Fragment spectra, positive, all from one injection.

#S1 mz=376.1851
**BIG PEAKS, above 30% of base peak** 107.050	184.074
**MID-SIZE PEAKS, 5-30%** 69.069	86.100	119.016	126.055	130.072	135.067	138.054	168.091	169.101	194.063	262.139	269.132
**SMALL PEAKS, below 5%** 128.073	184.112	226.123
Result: Low-mass fragments fit 169.101 C13H13+, 107.050 C7H7O+, 69.069 C5H9+. Eluted at 6.2 min.

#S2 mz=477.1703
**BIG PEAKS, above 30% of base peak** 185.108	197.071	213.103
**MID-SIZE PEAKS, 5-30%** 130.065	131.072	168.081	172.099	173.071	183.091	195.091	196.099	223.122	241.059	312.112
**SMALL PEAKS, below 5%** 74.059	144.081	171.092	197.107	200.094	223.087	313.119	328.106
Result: Candidate ion formulas, none certain: C19H29N2O12+ 0.28. Low-mass fragments fit 130.065 C9H8N+. Eluted at 6.6 min.

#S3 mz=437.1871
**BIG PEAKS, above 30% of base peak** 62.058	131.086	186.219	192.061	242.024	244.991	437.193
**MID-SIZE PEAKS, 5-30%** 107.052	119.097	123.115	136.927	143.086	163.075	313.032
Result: Low-mass fragments fit 143.086 C11H11+, 131.086 C10H11+. Eluted at 6.8 min.

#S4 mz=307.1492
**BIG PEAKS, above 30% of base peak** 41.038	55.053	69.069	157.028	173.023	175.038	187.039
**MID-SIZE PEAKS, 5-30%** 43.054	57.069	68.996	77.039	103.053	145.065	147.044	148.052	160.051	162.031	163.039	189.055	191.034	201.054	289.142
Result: Low-mass fragments fit 103.053 C8H7+, 77.039 C6H5+, 69.069 C5H9+, 57.069 C4H9+, 55.053 C4H7+, 43.054 C3H7+, 41.038 C3H5+. Eluted at 6.8 min.

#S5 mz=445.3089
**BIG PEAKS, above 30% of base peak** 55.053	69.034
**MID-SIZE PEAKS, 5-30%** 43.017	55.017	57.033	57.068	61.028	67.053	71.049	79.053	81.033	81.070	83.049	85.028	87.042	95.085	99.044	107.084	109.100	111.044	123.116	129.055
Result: Candidate ion formulas, none certain: C31H41O2+ 0.68. If C31H41O2+: fragment formulas: 123.116 C9H15+, 111.044 C6H7O2+, 109.100 C8H13+, 107.084 C8H11+, 99.044 C5H7O2+, 95.085 C7H11+, 85.028 C4H5O2+, 83.049 C5H7O+, 81.070 C6H9+, 81.033 C5H5O+, 79.053 C6H7+, 71.049 C4H7O+, 69.034 C4H5O+, 67.053 C5H7+, 61.028 C2H5O2+, 57.033 C3H5O+, 55.053 C4H7+, 55.017 C3H3O+, 43.017 C2H3O+. Eluted at 7.5 min.

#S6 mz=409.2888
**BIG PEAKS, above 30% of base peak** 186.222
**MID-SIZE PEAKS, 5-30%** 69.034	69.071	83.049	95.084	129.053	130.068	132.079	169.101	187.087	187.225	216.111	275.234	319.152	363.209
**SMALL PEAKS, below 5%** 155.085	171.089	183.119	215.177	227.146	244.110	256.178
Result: Low-mass fragments fit 169.101 C13H13+, 69.034 C4H5O+. Eluted at 7.5 min.

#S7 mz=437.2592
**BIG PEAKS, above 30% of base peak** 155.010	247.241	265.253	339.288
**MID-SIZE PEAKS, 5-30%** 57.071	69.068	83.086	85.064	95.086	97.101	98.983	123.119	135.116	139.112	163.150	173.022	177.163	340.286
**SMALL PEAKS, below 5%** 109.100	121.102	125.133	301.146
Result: Low-mass fragments fit 135.116 C10H15+, 97.101 C7H13+, 95.086 C7H11+, 83.086 C6H11+, 57.071 C4H9+. Eluted at 7.6 min.

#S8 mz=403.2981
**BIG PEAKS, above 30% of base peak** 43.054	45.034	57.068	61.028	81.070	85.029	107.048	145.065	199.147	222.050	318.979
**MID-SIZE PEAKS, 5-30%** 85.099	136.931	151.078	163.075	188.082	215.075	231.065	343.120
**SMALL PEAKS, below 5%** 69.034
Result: Low-mass fragments fit 85.029 C4H5O2+, 81.070 C6H9+, 61.028 C2H5O2+, 45.034 C2H5O+, 43.054 C3H7+. Eluted at 7.7 min.

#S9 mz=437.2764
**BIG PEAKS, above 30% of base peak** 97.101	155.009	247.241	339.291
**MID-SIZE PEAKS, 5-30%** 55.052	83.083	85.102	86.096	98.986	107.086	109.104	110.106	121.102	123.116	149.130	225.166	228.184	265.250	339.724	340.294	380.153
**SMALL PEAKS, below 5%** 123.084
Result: Low-mass fragments fit 123.116 C9H15+, 107.086 C8H11+, 97.101 C7H13+, 86.096 C5H12N+, 85.102 C6H13+. Eluted at 7.8 min.

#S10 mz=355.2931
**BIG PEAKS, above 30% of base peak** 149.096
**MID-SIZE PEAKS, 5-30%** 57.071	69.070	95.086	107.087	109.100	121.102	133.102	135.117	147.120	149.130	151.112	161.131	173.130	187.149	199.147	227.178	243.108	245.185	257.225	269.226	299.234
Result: Candidate ion formulas, none certain: C20H39N2O3+ 0.18. Low-mass fragments fit 151.112 C10H15O+, 135.117 C10H15+, 133.102 C10H13+, 95.086 C7H11+, 69.070 C5H9+, 57.071 C4H9+. Eluted at 7.8 min.

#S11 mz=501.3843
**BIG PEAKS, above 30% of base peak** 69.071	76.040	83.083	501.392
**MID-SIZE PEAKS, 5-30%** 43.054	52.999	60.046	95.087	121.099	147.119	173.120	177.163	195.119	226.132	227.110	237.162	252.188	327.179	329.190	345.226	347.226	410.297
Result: Low-mass fragments fit 69.071 C5H9+, 43.054 C3H7+. Eluted at 7.9 min.

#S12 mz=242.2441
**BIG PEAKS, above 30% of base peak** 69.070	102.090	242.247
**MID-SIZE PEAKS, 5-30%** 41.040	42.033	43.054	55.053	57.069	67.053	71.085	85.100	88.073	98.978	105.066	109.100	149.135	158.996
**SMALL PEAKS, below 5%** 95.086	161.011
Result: Low-mass fragments fit 42.033 C2H4N+. Eluted at 7.9 min.

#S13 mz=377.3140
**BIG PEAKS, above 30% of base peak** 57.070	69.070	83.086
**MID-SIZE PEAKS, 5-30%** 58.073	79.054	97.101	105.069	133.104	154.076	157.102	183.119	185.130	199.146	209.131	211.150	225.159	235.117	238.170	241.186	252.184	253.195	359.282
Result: Candidate ion formulas, none certain: C23H41N2O2+ 0.18. Low-mass fragments fit 157.102 C12H13+, 105.069 C8H9+, 97.101 C7H13+, 83.086 C6H11+, 79.054 C6H7+, 69.070 C5H9+, 57.070 C4H9+. Eluted at 8.1 min.

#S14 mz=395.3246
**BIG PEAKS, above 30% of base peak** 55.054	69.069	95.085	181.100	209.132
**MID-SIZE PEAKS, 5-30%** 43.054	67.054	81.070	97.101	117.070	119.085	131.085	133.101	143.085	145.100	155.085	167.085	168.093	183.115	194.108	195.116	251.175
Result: Candidate ion formulas, none certain: C23H43N2O3+ 0.58. Top candidate: [M+H]+ of C23H42N2O3. If C23H43N2O3+: fragments: 251.175 C14H23N2O2+, 209.132 C16H17+, 195.116 C15H15+, 183.115 C14H15+, 181.100 C14H13+, 167.085 C13H11+, 155.085 C12H11+, 145.100 C11H13+, 143.085 C11H11+, 133.101 C10H13+, 131.085 C10H11+, 119.085 C9H11+, 117.070 C9H9+, 97.101 C7H13+, 95.085 C7H11+, 81.070 C6H9+, 69.069 C5H9+, 67.054 C5H7+, 55.054 C4H7+, 43.054 C3H7+. Eluted at 8.2 min.

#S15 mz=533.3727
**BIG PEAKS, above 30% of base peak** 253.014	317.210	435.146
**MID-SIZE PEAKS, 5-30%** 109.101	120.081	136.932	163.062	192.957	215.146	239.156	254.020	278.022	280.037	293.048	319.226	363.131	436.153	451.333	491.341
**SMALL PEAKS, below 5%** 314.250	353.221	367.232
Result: Low-mass fragments fit 120.081 C8H10N+, 109.101 C8H13+. Eluted at 8.2 min.

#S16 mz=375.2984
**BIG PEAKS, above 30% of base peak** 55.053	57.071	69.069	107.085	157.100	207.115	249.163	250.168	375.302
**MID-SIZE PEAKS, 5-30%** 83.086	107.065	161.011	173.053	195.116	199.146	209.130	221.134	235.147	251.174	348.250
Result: Low-mass fragments fit 107.085 C8H11+, 83.086 C6H11+, 57.071 C4H9+, 55.053 C4H7+. Eluted at 8.6 min.

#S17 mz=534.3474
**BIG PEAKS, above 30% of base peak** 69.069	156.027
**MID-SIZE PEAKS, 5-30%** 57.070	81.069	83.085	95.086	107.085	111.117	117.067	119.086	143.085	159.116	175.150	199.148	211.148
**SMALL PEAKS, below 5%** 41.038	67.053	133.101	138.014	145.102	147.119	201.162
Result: Low-mass fragments fit 159.116 C12H15+, 119.086 C9H11+, 111.117 C8H15+, 107.085 C8H11+, 95.086 C7H11+, 83.085 C6H11+, 81.069 C6H9+, 69.069 C5H9+, 57.070 C4H9+. Eluted at 8.7 min.

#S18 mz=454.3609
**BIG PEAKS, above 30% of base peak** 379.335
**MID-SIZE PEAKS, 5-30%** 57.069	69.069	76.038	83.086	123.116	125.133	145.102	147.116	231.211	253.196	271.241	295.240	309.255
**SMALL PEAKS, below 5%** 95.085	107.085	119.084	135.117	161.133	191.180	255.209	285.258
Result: Low-mass fragments fit 147.116 C11H15+, 145.102 C11H13+, 125.133 C9H17+, 123.116 C9H15+, 83.086 C6H11+, 76.038 C2H6NO2+, 69.069 C5H9+, 57.069 C4H9+. Eluted at 9.1 min.

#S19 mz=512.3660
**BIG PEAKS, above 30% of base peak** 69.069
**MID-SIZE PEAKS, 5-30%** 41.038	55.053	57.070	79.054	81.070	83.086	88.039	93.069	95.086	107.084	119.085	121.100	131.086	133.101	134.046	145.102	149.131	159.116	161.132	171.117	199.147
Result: Low-mass fragments fit 171.117 C13H15+, 161.132 C12H17+, 159.116 C12H15+, 145.102 C11H13+, 133.101 C10H13+, 131.086 C10H11+, 119.085 C9H11+, 95.086 C7H11+, 93.069 C7H9+, 88.039 C3H6NO2+, 83.086 C6H11+, 81.070 C6H9+, 79.054 C6H7+, 69.069 C5H9+, 57.070 C4H9+, 55.053 C4H7+, 41.038 C3H5+. Eluted at 9.2 min.

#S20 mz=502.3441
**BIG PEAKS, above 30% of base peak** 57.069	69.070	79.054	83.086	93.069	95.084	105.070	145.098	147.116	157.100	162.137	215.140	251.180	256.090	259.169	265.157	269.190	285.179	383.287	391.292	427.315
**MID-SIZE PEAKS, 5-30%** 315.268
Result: Neutral losses: C2H5NO2 to 427.315. Low-mass fragments fit 157.100 C12H13+, 105.070 C8H9+, 83.086 C6H11+, 79.054 C6H7+, 69.070 C5H9+. Eluted at 9.2 min.

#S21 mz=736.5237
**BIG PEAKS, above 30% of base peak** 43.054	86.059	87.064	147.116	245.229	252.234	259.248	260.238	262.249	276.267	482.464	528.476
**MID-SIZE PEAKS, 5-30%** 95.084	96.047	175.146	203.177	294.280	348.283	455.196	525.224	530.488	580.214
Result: Low-mass fragments fit 86.059 C4H8NO+, 43.054 C3H7+. Eluted at 9.9 min.

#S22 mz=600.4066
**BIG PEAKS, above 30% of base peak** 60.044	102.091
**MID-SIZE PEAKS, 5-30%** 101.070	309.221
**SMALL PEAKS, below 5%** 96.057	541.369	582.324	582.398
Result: Low-mass fragments fit 101.070 C4H9N2O+, 60.044 C2H6NO+. Eluted at 9.9 min.

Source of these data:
Organism or sample type: Penicillium atrosanguineum
Acquired on: 6545 Q-TOF LC/MS
Preparation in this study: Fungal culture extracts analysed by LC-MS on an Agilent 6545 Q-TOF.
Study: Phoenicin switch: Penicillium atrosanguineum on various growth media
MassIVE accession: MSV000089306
